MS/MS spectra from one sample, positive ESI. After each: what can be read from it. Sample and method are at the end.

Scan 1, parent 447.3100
- BIG PEAKS: 271.206 [C19H27O+]
- MID-SIZE PEAKS: 159.117 [C12H15+],253.195 [C19H25+],272.209,289.216 [C19H29O2+]
- SMALL PEAKS: 81.070 [C6H9+],93.070 [C7H9+],95.086 [C7H11+],101.060 [C5H9O2+],105.070 [C8H9+],107.086 [C8H11+],109.101 [C8H13+],119.086 [C9H11+],121.101 [C9H13+],124.076,133.065 [C9H9O+],133.101 [C10H13+],140.107,145.101 [C11H13+],147.117 [C11H15+],171.117 [C13H15+],173.133 [C13H17+],254.199,269.190 [C19H25O+],270.193,287.201 [C19H27O2+],290.219,314.141
Call: C27H43O5+; most likely C27H42O5 as [M+H]+. No structure assigned. Likely class: Steroids and steroid derivatives. Observed at 4.1 min.

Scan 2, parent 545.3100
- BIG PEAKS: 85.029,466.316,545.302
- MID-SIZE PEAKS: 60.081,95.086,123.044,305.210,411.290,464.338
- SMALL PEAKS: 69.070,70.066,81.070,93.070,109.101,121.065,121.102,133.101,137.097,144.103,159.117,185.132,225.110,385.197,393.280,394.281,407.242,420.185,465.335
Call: Small ions: 159.117 C12H15+, 95.086 C7H11+, 85.029 C4H5O2+, 81.070 C6H9+, 60.081 C3H10N+. Commonly read as 85.029 (the acylcarnitine marker), though other structures fit. Observed at 4.1 min.

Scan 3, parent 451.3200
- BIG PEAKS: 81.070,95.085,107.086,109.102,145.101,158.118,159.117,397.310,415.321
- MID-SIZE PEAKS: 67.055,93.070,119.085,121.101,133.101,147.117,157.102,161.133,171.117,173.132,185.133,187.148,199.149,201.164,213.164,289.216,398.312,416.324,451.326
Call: Small ions: 173.132 C13H17+, 171.117 C13H15+, 161.133 C12H17+, 159.117 C12H15+, 158.118 C8H16NO2+, 157.102 C12H13+, 147.117 C11H15+, 145.101 C11H13+, 133.101 C10H13+, 121.101 C9H13+, 119.085 C9H11+, 109.102 C8H13+, 107.086 C8H11+, 95.085 C7H11+, 93.070 C7H9+, 81.070 C6H9+, 67.055 C5H7+. Observed at 4.1 min.

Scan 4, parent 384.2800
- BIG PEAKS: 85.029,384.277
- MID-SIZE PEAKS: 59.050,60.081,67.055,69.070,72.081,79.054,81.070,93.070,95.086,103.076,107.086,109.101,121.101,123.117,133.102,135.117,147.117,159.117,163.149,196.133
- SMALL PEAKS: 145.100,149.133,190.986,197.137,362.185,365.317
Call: Small ions: 163.149 C12H19+, 159.117 C12H15+, 149.133 C11H17+, 147.117 C11H15+, 135.117 C10H15+, 133.102 C10H13+, 123.117 C9H15+, 121.101 C9H13+, 109.101 C8H13+, 107.086 C8H11+, 103.076 C5H11O2+, 95.086 C7H11+, 93.070 C7H9+, 85.029 C4H5O2+, 81.070 C6H9+, 79.054 C6H7+, 72.081 C4H10N+, 69.070 C5H9+, 67.055 C5H7+, 60.081 C3H10N+, 59.050 C3H7O+. Commonly read as 85.029 (the acylcarnitine marker), though other structures fit. Observed at 4.1 min.

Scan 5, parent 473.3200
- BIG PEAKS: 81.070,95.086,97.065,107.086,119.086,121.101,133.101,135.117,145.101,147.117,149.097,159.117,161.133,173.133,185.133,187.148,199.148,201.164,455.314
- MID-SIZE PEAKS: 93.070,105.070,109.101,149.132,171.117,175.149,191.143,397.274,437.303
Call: Small ions: 173.133 C13H17+, 171.117 C13H15+, 161.133 C12H17+, 159.117 C12H15+, 149.132 C11H17+, 149.097 C10H13O+, 147.117 C11H15+, 145.101 C11H13+, 135.117 C10H15+, 133.101 C10H13+, 121.101 C9H13+, 119.086 C9H11+, 109.101 C8H13+, 107.086 C8H11+, 105.070 C8H9+, 97.065 C6H9O+, 95.086 C7H11+, 93.070 C7H9+, 81.070 C6H9+. Observed at 4.1 min.

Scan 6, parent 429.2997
- BIG PEAKS: 228.048,327.116
- MID-SIZE PEAKS: 60.081,67.055 [C5H7+],69.070 [C5H9+],81.070 [C6H9+],85.029 [C4H5O2+],93.070 [C7H9+],95.086 [C7H11+],97.101 [C7H13+],105.070 [C8H9+],107.086 [C8H11+],109.101 [C8H13+],121.102 [C9H13+],133.102 [C10H13+],135.117 [C10H15+],145.101 [C11H13+],147.117 [C11H15+],159.117 [C12H15+],161.133 [C12H17+],173.132 [C13H17+],256.042,274.054,294.240,355.111,393.279 [C27H37O2+],411.289 [C27H39O3+],429.305 [precursor]
Call: Ion formula C27H41O4+; adduct and structure open. Observed at 4.1 min.

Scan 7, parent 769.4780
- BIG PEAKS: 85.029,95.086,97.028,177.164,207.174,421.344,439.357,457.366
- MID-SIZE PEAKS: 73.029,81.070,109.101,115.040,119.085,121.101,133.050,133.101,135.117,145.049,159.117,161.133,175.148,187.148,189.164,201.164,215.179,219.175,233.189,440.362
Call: Small ions: 161.133 C12H17+, 159.117 C12H15+, 135.117 C10H15+, 133.101 C10H13+, 121.101 C9H13+, 119.085 C9H11+, 115.040 C5H7O3+, 109.101 C8H13+, 95.086 C7H11+, 85.029 C4H5O2+, 81.070 C6H9+, 73.029 C3H5O2+. Observed at 4.1 min.

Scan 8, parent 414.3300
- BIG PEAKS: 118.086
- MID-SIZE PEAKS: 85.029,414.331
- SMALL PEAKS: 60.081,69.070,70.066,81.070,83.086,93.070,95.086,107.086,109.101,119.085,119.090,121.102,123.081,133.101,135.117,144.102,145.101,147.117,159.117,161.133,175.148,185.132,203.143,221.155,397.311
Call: Small ions: 118.086 C5H12NO2+, 85.029 C4H5O2+, 81.070 C6H9+, 60.081 C3H10N+. Commonly read as 85.029 (the acylcarnitine marker), though other structures fit. Observed at 4.1 min.

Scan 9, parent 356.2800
- BIG PEAKS: 310.274 [C19H36NO2+]
- MID-SIZE PEAKS: 67.055 [C5H7+],81.070 [C6H9+],90.977,93.070 [C7H9+],95.086 [C7H11+],107.086 [C8H11+],109.101 [C8H13+],121.101 [C9H13+],123.117 [C9H15+],133.102 [C10H13+],135.117 [C10H15+],145.101 [C11H13+],147.117 [C11H15+],159.118 [C12H15+],161.133 [C12H17+],292.263 [C19H34NO+],311.278,356.279 [precursor]
- SMALL PEAKS: 69.070 [C5H9+],74.024 [C2H4NO2+],83.086 [C6H11+],97.101 [C7H13+],105.070 [C8H9+],119.086 [C9H11+],173.133 [C13H17+],185.133 [C14H17+],337.254
Call: C20H38NO4+; most likely C20H37NO4 as [M+H]+. No structure assigned. This scan alone may not settle the call. Observed at 4.2 min.
Possible structures for C20H37NO4 [M+H]+ (probability): 0.05 18-(carboxymethylamino)octadec-9-enoic acid, O=C(O)CCCCCCCC=CCCCCCCCCNCC(=O)O; 0.05 NC(CCCCCCCCC=CCCCCCCCC(=O)O)C(=O)O (in silico); 0.90 none of these

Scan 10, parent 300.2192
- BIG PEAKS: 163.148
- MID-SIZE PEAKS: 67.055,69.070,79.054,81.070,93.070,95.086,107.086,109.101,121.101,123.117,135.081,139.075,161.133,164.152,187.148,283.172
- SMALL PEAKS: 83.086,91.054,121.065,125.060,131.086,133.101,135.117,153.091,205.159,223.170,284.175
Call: Small ions: 163.148 C12H19+, 135.117 C10H15+, 123.117 C9H15+, 121.101 C9H13+, 109.101 C8H13+, 107.086 C8H11+, 95.086 C7H11+, 93.070 C7H9+, 91.054 C7H7+, 83.086 C6H11+, 81.070 C6H9+, 79.054 C6H7+, 69.070 C5H9+, 67.055 C5H7+. Observed at 4.2 min.

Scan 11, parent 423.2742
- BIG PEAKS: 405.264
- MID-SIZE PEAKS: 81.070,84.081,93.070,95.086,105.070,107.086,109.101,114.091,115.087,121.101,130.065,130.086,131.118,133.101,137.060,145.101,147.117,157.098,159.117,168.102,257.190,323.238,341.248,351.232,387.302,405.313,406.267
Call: Formula candidates: C25H35N4O2+, score 0.18. Mass differences fit H2O to 405.264. Small ions: 159.117 C12H15+, 147.117 C11H15+, 145.101 C11H13+, 133.101 C10H13+, 131.118 C6H15N2O+, 130.065 C9H8N+, 121.101 C9H13+, 115.087 C5H11N2O+, 109.101 C8H13+, 107.086 C8H11+, 105.070 C8H9+, 95.086 C7H11+, 93.070 C7H9+, 84.081 C5H10N+, 81.070 C6H9+. Commonly read as 130.065 (indole methylene), 84.081 (lysine or pipecolate immonium), though other structures fit. Observed at 4.2 min.

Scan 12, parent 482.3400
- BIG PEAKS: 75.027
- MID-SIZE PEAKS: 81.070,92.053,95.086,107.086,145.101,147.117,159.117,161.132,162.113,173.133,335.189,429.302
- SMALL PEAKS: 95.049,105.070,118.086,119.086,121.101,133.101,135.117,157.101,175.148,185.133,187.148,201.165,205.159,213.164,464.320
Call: Small ions: 173.133 C13H17+, 162.113 C7H16NO3+, 161.132 C12H17+, 159.117 C12H15+, 157.101 C12H13+, 147.117 C11H15+, 145.101 C11H13+, 135.117 C10H15+, 133.101 C10H13+, 121.101 C9H13+, 119.086 C9H11+, 118.086 C5H12NO2+, 107.086 C8H11+, 105.070 C8H9+, 95.086 C7H11+, 81.070 C6H9+. Observed at 4.2 min.

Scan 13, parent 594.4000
- BIG PEAKS: 180.102 [C10H14NO2+]
- MID-SIZE PEAKS: 81.070 [C6H9+],95.086 [C7H11+],107.086 [C8H11+],109.101 [C8H13+],119.086 [C9H11+],121.101 [C9H13+],126.022,133.101 [C10H13+],147.117 [C11H15+],149.133 [C11H17+],159.117 [C12H15+],161.133 [C12H17+],173.133 [C13H17+],175.149 [C13H19+],177.164 [C13H21+],187.148 [C14H19+],189.164 [C14H21+],201.164 [C15H21+],207.175 [C14H23O+],213.164 [C16H21+],231.174 [C16H23O+],249.185 [C16H25O2+],301.107 [C17H17O5+],303.170,425.342 [C29H45O2+],437.341 [C30H45O2+],438.345
Call: Ion formula C33H56NO8+; adduct and structure open. This scan alone may not settle the call. Observed at 4.2 min.

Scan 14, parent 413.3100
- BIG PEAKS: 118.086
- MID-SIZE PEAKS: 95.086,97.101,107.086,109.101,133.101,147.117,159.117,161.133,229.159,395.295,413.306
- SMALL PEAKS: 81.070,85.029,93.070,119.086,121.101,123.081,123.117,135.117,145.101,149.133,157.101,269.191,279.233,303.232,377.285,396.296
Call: Small ions: 161.133 C12H17+, 159.117 C12H15+, 157.101 C12H13+, 149.133 C11H17+, 147.117 C11H15+, 145.101 C11H13+, 135.117 C10H15+, 133.101 C10H13+, 123.117 C9H15+, 123.081 C8H11O+, 121.101 C9H13+, 119.086 C9H11+, 118.086 C5H12NO2+, 109.101 C8H13+, 107.086 C8H11+, 97.101 C7H13+, 95.086 C7H11+, 93.070 C7H9+, 85.029 C4H5O2+, 81.070 C6H9+. Observed at 4.2 min.

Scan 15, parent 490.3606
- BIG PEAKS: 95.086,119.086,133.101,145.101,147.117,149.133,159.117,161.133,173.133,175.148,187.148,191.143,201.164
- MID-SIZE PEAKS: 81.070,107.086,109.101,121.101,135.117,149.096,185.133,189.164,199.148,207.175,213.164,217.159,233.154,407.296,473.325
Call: Best ion formula, uncertain: C30H49O5+. The selected precursor is its M+1 isotope peak. Observed at 4.2 min.

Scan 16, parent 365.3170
- BIG PEAKS: 72.081 [C4H10N+],330.279 [C22H36NO+],347.306 [C22H39N2O+]
- MID-SIZE PEAKS: 70.066 [C4H8N+],119.086 [C9H11+],138.128 [C9H16N+],175.148 [C13H19+],217.195 [C16H25+],331.282,348.310
- SMALL PEAKS: 67.055 [C5H7+],81.070 [C6H9+],89.107 [C4H13N2+],91.054 [C7H7+],93.070 [C7H9+],95.086 [C7H11+],105.070 [C8H9+],107.086 [C8H11+],121.101 [C9H13+],126.053,126.092 [C7H12NO+],133.101 [C10H13+],161.132 [C12H17+],241.195,259.206,262.215,267.207 [C15H27N2O2+],307.271
Call: A weak lead: FA 18:3;O amide of putrescine, C22H40N2O2, [M+H]+. Observed at 4.3 min.

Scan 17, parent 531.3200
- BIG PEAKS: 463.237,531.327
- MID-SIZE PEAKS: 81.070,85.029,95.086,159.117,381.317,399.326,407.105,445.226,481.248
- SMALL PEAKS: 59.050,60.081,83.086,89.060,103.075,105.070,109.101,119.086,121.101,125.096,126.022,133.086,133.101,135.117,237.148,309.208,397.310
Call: Small ions: 159.117 C12H15+, 135.117 C10H15+, 109.101 C8H13+, 95.086 C7H11+, 89.060 C4H9O2+, 85.029 C4H5O2+, 81.070 C6H9+. Commonly read as 85.029 (the acylcarnitine marker), though other structures fit. Observed at 4.3 min.

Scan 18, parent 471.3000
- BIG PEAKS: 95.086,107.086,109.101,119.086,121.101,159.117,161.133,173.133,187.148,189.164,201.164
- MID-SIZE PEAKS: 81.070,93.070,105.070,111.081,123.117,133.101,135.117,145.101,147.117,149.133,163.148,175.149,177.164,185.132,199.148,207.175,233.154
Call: Formula candidates: C31H39N2O2+, score 0.34. Small ions: 173.133 C13H17+, 163.148 C12H19+, 161.133 C12H17+, 159.117 C12H15+, 149.133 C11H17+, 147.117 C11H15+, 145.101 C11H13+, 135.117 C10H15+, 133.101 C10H13+, 123.117 C9H15+, 121.101 C9H13+, 119.086 C9H11+, 109.101 C8H13+, 107.086 C8H11+, 105.070 C8H9+, 95.086 C7H11+, 93.070 C7H9+, 81.070 C6H9+. Observed at 4.3 min.

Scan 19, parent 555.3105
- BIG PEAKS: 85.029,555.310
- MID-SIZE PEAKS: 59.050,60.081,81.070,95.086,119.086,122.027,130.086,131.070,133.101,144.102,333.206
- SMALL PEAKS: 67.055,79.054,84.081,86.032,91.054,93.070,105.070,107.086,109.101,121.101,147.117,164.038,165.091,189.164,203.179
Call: Formula candidates: C28H47N2O7S+, score 0.15. Small ions: 147.117 C11H15+, 144.102 C7H14NO2+, 133.101 C10H13+, 131.070 C6H11O3+, 121.101 C9H13+, 119.086 C9H11+, 109.101 C8H13+, 107.086 C8H11+, 105.070 C8H9+, 95.086 C7H11+, 93.070 C7H9+, 91.054 C7H7+, 85.029 C4H5O2+, 84.081 C5H10N+, 81.070 C6H9+, 79.054 C6H7+, 67.055 C5H7+, 60.081 C3H10N+, 59.050 C3H7O+. Commonly read as 85.029 (the acylcarnitine marker), though other structures fit. Observed at 4.3 min.

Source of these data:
Organism: Mus musculus
MS platform: Q Exactive
Preparation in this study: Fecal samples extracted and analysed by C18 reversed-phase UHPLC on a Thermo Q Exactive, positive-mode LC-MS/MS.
Treatment: sleep disruption
Method: C18 RP UHPLC, Q Exactive, positive mode
Material: feces
Strain: C57BL/6N
Medium: regular chow diet
Time: day 2 of sleep disruption
Latitude and longitude as deposited: 42.06 N, 87.67 W
Title: ONR MouseStudy
Keywords: Sleep Disruption
